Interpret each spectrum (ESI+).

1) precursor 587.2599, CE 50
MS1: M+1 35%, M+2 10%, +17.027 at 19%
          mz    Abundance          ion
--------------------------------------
      70.065         1000     C4H8N+
     127.086           64  C6H11N2O+
     158.093           74 C6H12N3O2+
     175.119           92 C6H15N4O2+
     255.145          124 C11H19N4O3+
     312.166           81 C13H22N5O4+
     329.191           59 C12H29N2O8+
     386.214          197 C15H28N7O5+
     496.239          105 C22H34N5O8+
     523.262          656 C22H35N8O7+
Result: Likely formula C23H38N8O8S ([M+H]+, ion C23H39N8O8S+). (p = 0.80). RT 10.1 min.
Ranked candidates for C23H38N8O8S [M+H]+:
- 16% CS(=O)CCC(NC(=O)C1CCC(=O)N1)C(=O)NCC(=O)N1CCCC1C(=O)NC(CCCNC(=N)N)C(=O)O (in silico)
- 84% something else

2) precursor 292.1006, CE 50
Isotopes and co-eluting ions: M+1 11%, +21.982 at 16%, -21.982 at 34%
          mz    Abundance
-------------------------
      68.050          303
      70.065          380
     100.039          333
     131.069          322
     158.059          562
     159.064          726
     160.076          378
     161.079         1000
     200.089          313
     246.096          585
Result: Composition C14H15N2O5+; not identified further. The selected precursor is its M+1 isotope peak. RT 10.1 min.

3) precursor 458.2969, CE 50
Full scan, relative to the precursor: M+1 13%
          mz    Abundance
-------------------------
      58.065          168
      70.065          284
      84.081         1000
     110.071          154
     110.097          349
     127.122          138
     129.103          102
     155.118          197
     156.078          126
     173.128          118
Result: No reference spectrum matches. Ranked ion formulas (unconfirmed): C21H40N5O6+ (84% of fragment height). The first would be C21H39N5O6 as [M+H]+. Under C21H40N5O6+: fragments: 173.128 C8H17N2O2+, 155.118 C8H15N2O+, 129.103 C6H13N2O+, 127.122 C7H15N2+, 110.097 C7H12N+, 110.071 C5H8N3+, 84.081 C5H10N+, 70.065 C4H8N+, 58.065 C3H8N+. RT 10.1 min.

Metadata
Species: Escherichia coli
Acquired on: Thermo Orbitrap Exploris 240
Strain: clinical isolate
Time: 2 h
Treatment: untreated growth control
Material: culture supernatant
Sample: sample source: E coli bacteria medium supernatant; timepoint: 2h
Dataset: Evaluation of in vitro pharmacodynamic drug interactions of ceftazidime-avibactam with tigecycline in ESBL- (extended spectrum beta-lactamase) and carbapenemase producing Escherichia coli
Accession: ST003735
